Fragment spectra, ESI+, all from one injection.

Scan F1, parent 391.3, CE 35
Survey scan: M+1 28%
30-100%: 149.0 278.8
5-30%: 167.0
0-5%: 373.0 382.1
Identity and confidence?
Ion formula probably C24H39O4+. This scan alone may not settle the call. Elutes at 685 s.

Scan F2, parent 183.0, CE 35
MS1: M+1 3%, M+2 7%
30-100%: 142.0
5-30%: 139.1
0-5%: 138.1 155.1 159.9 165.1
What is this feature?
Likely inorganic or metal-containing ion. This scan alone may not settle the call. Elutes at 685 s.

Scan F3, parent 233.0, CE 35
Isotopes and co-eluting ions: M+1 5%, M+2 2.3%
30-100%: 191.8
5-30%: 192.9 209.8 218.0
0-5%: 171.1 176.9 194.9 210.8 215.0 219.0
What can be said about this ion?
Likely inorganic or metal-containing ion. This scan alone may not settle the call. Elutes at 684 s.

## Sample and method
Listed for the study as a whole: Physcomitrium patens, blank sample
Acquired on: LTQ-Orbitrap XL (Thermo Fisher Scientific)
Sample metadata: tissue: gametophore; organism: Physcomitrium patens; strain: Gransden; treatment: control
Data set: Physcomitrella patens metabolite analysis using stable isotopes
